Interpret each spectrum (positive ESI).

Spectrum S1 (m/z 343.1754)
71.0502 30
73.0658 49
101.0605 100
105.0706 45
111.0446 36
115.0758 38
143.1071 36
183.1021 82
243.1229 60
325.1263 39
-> Tentative formulas, best first: C17H27O7+ (score 0.70, explains 82%). The first would be C17H26O7 as [M+H]+. Assuming C17H27O7+: main product ions: 243.1229 C12H19O5+, 183.1021 C10H15O3+, 143.1071 C8H15O2+, 115.0758 C6H11O2+, 111.0446 C6H7O2+, 105.0706 C8H9+, 101.0605 C5H9O2+, 73.0658 C4H9O+, 71.0502 C4H7O+. RT 512 s.

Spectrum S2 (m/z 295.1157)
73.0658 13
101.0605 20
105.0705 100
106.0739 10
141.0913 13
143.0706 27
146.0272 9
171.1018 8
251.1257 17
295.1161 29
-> Ion C13H20NaO6+, likely [M+Na]+ of C13H20O6; structure open. This scan alone may not settle the call. Confidence 0.71. RT 514 s.
Peak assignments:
- m/z 73.0658 C4H9O+
- m/z 101.0605 C5H9O2+
- m/z 105.0705 C8H9+
- m/z 141.0913 C8H13O2+
- m/z 171.1018 C9H15O3+
- m/z 251.1257 C12H20NaO4+
- m/z 295.1161 C13H20NaO6+ precursor

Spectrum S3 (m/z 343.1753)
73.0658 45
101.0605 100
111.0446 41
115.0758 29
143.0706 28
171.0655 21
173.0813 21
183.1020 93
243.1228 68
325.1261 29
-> Tentative formulas, best first: C17H27O7+ (score 0.66, explains 85%). The first would be C17H26O7 as [M+H]+. Assuming C17H27O7+: fragment formulas: 243.1228 C12H19O5+, 183.1020 C10H15O3+, 173.0813 C8H13O4+, 171.0655 C8H11O4+, 115.0758 C6H11O2+, 111.0446 C6H7O2+, 101.0605 C5H9O2+, 73.0658 C4H9O+. RT 501 s.

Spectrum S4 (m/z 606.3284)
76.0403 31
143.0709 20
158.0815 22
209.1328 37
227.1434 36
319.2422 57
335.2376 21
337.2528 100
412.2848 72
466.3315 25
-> Tentative composition C32H48NO10+. Confidence 0.55. RT 512 s.
Peak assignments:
- m/z 76.0403 C2H6NO2+
- m/z 158.0815 C7H12NO3+
- m/z 209.1328 C16H17+
- m/z 227.1434 C16H19O+
- m/z 319.2422 C24H31+
- m/z 335.2376 C24H31O+
- m/z 337.2528 C24H33O+
- m/z 412.2848 C26H38NO3+
- m/z 466.3315 C30H44NO3+

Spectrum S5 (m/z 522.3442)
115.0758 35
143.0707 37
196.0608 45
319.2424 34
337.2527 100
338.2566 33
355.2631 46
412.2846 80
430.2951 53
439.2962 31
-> Ion C29H48NO7+, likely [M+H]+ of C29H47NO7; structure open. Class: Steroids and steroid derivatives. Confidence 0.93. RT 504 s.
Peak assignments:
- m/z 115.0758 C6H11O2+
- m/z 196.0608 C9H10NO4+
- m/z 355.2631 C24H35O2+
- m/z 412.2846 C26H38NO3+
- m/z 430.2951 C26H40NO4+
- m/z 439.2962 C24H41NO6+•

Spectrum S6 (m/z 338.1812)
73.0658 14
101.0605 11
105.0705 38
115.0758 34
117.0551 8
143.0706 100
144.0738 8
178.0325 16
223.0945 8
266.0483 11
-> Tentative composition C14H28NO8+. Another ion of the same compound would help confirm this. Confidence 0.60. RT 509 s.
Peak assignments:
- m/z 73.0658 C4H9O+
- m/z 101.0605 C5H9O2+
- m/z 105.0705 C8H9+
- m/z 115.0758 C6H11O2+
- m/z 117.0551 C5H9O3+

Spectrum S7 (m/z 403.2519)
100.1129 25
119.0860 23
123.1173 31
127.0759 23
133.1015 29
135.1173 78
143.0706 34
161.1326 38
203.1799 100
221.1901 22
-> Fragments with one fitting formula: 161.1326 C12H17+, 135.1173 C10H15+, 133.1015 C10H13+, 123.1173 C9H15+, 119.0860 C9H11+, 100.1129 C6H14N+. RT 513 s.

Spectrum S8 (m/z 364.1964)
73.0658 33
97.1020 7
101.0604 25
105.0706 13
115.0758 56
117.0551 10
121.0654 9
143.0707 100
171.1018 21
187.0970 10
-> Ion C16H30NO8+, likely [M+NH4]+ of C16H26O8; structure open. Confidence 0.78. RT 503 s.
Peak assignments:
- m/z 73.0658 C4H9O+
- m/z 97.1020 C7H13+
- m/z 101.0604 C5H9O2+
- m/z 105.0706 C8H9+
- m/z 115.0758 C6H11O2+
- m/z 117.0551 C5H9O3+
- m/z 121.0654 C8H9O+
- m/z 171.1018 C9H15O3+
- m/z 187.0970 C9H15O4+

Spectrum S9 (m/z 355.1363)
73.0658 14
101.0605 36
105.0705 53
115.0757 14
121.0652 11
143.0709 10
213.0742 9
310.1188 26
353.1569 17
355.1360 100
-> Ion C15H24NaO8+, likely [M+Na]+ of C15H24O8; structure open. Another ion of the same compound would help confirm this. Confidence 0.81. RT 506 s.
Peak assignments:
- m/z 73.0658 C4H9O+
- m/z 101.0605 C5H9O2+
- m/z 105.0705 C8H9+
- m/z 115.0757 C6H11O2+
- m/z 121.0652 C8H9O+
- m/z 213.0742 C8H14NaO5+
- m/z 355.1360 C15H24NaO8+ precursor

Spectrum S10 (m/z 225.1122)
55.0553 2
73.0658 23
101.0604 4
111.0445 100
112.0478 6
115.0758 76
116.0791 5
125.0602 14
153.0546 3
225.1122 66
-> Ion C12H17O4+, likely [M+H]+ of C12H16O4; structure open. Confidence 0.89. RT 508 s.
Peak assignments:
- m/z 73.0658 C4H9O+
- m/z 111.0445 C6H7O2+
- m/z 115.0758 C6H11O2+
- m/z 125.0602 C7H9O2+
- m/z 225.1122 C12H17O4+ precursor

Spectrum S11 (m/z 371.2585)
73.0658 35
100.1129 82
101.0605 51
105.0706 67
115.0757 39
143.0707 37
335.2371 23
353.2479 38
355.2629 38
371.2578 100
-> Mass differences fit H2O to 353.2479. Fragments with one fitting formula: 105.0706 C8H9+, 101.0605 C5H9O2+, 100.1129 C6H14N+, 73.0658 C4H9O+. RT 514 s.

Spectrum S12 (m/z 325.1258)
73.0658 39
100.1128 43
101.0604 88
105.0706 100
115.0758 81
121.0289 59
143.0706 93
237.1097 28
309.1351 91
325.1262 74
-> Ion C14H22NaO7+, likely [M+Na]+ of C14H22O7; structure open. Confidence 0.88. RT 503 s.
Peak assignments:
- m/z 73.0658 C4H9O+
- m/z 101.0604 C5H9O2+
- m/z 105.0706 C8H9+
- m/z 115.0758 C6H11O2+
- m/z 121.0289 C7H5O2+
- m/z 237.1097 C11H18NaO4+
- m/z 325.1262 C14H22NaO7+ precursor

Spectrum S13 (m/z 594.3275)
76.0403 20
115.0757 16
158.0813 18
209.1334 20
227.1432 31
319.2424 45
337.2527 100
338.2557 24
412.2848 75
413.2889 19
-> Tentative formulas, best first: C31H48NO10+ (score 0.34, explains 100%). Fragments with one fitting formula: 76.0403 C2H6NO2+. RT 503 s.

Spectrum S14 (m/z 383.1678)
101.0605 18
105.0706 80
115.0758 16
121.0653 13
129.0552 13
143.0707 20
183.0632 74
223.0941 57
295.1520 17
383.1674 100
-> Tentative composition C22H24NO5+. What was isolated is the M+1 isotope of that ion. Confidence 0.77. RT 506 s.

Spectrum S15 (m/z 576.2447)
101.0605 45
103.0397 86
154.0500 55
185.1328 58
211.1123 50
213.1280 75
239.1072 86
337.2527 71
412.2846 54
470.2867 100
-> Ion C29H38NO11+, likely [M+H]+ of C29H37NO11; structure open. Confidence 0.85. RT 511 s.
Peak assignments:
- m/z 101.0605 C5H9O2+
- m/z 103.0397 C4H7O3+
- m/z 154.0500 C7H8NO3+
- m/z 185.1328 C14H17+
- m/z 211.1123 C15H15O+
- m/z 213.1280 C15H17O+
- m/z 239.1072 C16H15O2+
- m/z 337.2527 C24H33O+

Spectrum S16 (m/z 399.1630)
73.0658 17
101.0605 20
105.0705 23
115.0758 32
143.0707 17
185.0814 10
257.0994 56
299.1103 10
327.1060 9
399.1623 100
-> Tentative formulas, best first: C23H27O4S+ (score 0.26, explains 90%); C17H28NaO9+ (score 0.15, explains 90%). Fragments with one fitting formula: 105.0705 C8H9+, 101.0605 C5H9O2+, 73.0658 C4H9O+. RT 500 s.

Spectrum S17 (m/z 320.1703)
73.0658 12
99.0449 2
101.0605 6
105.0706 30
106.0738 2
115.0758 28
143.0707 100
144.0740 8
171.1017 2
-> Ion C14H26NO7+, likely [M+NH4]+ of C14H22O7; structure open. Confidence 0.85. RT 504 s.
Peak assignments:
- m/z 73.0658 C4H9O+
- m/z 101.0605 C5H9O2+
- m/z 105.0706 C8H9+
- m/z 115.0758 C6H11O2+

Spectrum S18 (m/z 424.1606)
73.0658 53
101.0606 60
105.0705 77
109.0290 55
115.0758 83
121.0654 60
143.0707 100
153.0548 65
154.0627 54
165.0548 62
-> Tentative formulas, best first: C20H26NO9+ (score 0.44, explains 93%). Fragments with one fitting formula: 105.0705 C8H9+, 101.0606 C5H9O2+, 73.0658 C4H9O+. RT 511 s.

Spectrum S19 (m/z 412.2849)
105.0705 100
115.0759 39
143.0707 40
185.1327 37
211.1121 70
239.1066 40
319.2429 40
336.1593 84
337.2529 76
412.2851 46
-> Tentative composition C26H38NO3+. This scan alone may not settle the call. Confidence 0.72. RT 500 s.
Peak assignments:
- m/z 105.0705 C8H9+
- m/z 115.0759 C6H11O2+
- m/z 185.1327 C14H17+
- m/z 211.1121 C15H15O+
- m/z 239.1066 C16H15O2+
- m/z 319.2429 C24H31+
- m/z 337.2529 C24H33O+
- m/z 412.2851 C26H38NO3+ precursor

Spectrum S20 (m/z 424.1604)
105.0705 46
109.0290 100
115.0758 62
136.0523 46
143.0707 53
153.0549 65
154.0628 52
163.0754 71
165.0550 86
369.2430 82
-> Fragments with one fitting formula: 105.0705 C8H9+. RT 500 s.

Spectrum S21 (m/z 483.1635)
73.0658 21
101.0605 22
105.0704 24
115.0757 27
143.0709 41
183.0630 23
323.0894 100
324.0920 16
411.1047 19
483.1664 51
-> Tentative formulas, best first: C21H27N2O11+ (score 0.09, explains 89%). Fragments with one fitting formula: 105.0704 C8H9+, 101.0605 C5H9O2+, 73.0658 C4H9O+. RT 512 s.

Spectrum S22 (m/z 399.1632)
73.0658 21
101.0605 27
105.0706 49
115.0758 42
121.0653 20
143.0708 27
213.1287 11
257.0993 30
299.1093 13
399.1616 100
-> Tentative formulas, best first: C23H27O4S+ (score 0.08, explains 96%). Fragments with one fitting formula: 105.0706 C8H9+, 101.0605 C5H9O2+, 73.0658 C4H9O+. RT 512 s.

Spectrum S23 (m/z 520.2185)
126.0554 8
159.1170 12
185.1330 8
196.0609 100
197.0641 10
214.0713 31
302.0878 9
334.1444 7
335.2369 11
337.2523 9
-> Tentative formulas, best first: C26H34NO10+ (score 0.25, explains 80%). Fragments with one fitting formula: 159.1170 C12H15+. RT 499 s.

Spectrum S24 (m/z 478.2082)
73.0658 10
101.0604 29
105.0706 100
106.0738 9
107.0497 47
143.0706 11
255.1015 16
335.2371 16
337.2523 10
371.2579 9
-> Tentative formulas, best first: C25H33KN3O4+ (score 0.59, explains 93%). The first would be C25H33N3O4 as [M+K]+. Assuming C25H33KN3O4+: assigned ions: 335.2371 C24H31O+, 107.0497 C7H7O+, 105.0706 C8H9+, 101.0604 C5H9O2+, 73.0658 C4H9O+. RT 513 s.

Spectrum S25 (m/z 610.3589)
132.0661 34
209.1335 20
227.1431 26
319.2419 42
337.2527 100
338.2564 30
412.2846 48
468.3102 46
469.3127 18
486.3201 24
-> Tentative formulas, best first: C32H52NO10+ (score 0.35, explains 92%). Fragments with one fitting formula: 132.0661 C5H10NO3+. RT 506 s.

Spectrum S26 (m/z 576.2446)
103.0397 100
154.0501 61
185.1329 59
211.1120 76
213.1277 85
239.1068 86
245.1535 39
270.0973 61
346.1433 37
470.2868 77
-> Ion C29H38NO11+, likely [M+H]+ of C29H37NO11; structure open. Confidence 0.85. RT 501 s.
Peak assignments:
- m/z 103.0397 C4H7O3+
- m/z 154.0501 C7H8NO3+
- m/z 185.1329 C14H17+
- m/z 211.1120 C15H15O+
- m/z 213.1277 C15H17O+
- m/z 239.1068 C16H15O2+
- m/z 245.1535 C16H21O2+
- m/z 270.0973 C12H16NO6+
- m/z 346.1433 C19H22O6+•

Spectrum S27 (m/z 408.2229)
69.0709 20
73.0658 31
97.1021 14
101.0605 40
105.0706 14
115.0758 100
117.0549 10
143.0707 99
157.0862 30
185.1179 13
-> Ion C18H34NO9+, likely [M+NH4]+ of C18H30O9; structure open. Confidence 0.87. RT 503 s.
Peak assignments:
- m/z 69.0709 C5H9+
- m/z 73.0658 C4H9O+
- m/z 97.1021 C7H13+
- m/z 101.0605 C5H9O2+
- m/z 105.0706 C8H9+
- m/z 115.0758 C6H11O2+
- m/z 117.0549 C5H9O3+
- m/z 157.0862 C8H13O3+
- m/z 185.1179 C10H17O3+

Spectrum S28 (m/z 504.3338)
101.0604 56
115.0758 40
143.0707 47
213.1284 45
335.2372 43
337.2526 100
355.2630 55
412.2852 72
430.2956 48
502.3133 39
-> Tentative composition C29H46NO6+. This scan alone may not settle the call. Confidence 0.89. RT 505 s.
Peak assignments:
- m/z 101.0604 C5H9O2+
- m/z 115.0758 C6H11O2+
- m/z 213.1284 C15H17O+
- m/z 337.2526 C24H33O+
- m/z 355.2630 C24H35O2+
- m/z 412.2852 C26H38NO3+
- m/z 430.2956 C26H40NO4+

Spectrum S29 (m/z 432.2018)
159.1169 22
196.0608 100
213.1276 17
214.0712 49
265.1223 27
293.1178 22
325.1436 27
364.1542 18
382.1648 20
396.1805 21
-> Probably not a sample metabolite as such: calcium adduct ion, CaC17H34N3O7+. Confidence 0.56. RT 506 s.

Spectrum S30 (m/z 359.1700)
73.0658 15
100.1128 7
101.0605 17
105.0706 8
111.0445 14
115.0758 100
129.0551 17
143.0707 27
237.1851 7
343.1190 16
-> Tentative composition C17H27O8+. This spectrum alone may not be enough to confirm it. Confidence 0.69. RT 507 s.
Peak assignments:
- m/z 73.0658 C4H9O+
- m/z 101.0605 C5H9O2+
- m/z 105.0706 C8H9+
- m/z 111.0445 C6H7O2+
- m/z 115.0758 C6H11O2+
- m/z 129.0551 C6H9O3+
- m/z 237.1851 C15H25O2+

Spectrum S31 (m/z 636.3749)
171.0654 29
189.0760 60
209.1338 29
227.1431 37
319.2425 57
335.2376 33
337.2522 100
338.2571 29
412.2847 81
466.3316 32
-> Tentative formulas, best first: C34H54NO10+ (score 0.71, explains 96%). Assuming C34H54NO10+: main product ions: 466.3316 C30H44NO3+, 412.2847 C26H38NO3+, 337.2522 C24H33O+, 335.2376 C24H31O+, 319.2425 C24H31+, 227.1431 C16H19O+, 209.1338 C16H17+, 189.0760 C8H13O5+, 171.0654 C8H11O4+. RT 502 s.

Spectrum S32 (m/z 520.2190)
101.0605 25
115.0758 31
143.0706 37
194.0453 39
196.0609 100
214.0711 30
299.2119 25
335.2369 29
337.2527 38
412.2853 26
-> Tentative formulas, best first: C26H34NO10+ (score 0.29, explains 82%). Fragments with one fitting formula: 101.0605 C5H9O2+. RT 510 s.

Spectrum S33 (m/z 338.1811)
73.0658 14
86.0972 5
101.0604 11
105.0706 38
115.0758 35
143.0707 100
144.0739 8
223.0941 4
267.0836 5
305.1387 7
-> Tentative composition C14H28NO8+. Another ion of the same compound would help confirm this. Confidence 0.69. RT 498 s.
Peak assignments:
- m/z 73.0658 C4H9O+
- m/z 86.0972 C5H12N+
- m/z 101.0604 C5H9O2+
- m/z 105.0706 C8H9+
- m/z 115.0758 C6H11O2+

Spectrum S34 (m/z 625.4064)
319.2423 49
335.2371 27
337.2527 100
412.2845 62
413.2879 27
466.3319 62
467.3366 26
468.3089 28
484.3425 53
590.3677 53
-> Ion C33H57N2O9+, likely [M+NH4]+ of C33H53NO9; structure open. Confidence 0.72. RT 510 s.
Peak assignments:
- m/z 319.2423 C24H31+
- m/z 335.2371 C24H31O+
- m/z 337.2527 C24H33O+
- m/z 412.2845 C23H40O6+•
- m/z 466.3319 C30H44NO3+
- m/z 484.3425 C30H46NO4+
- m/z 590.3677 C33H52NO8+

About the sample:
Species: Fusarium fujikuroi
Acquired on: Q Exactive
Treatment: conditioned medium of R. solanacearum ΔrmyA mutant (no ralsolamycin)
Material: culture extract
Medium: high-nitrogen ICI medium (60 mM NH4NO3)
Dataset: Fusarium
Tags: Co-Culture 10% ICI 100% ICI
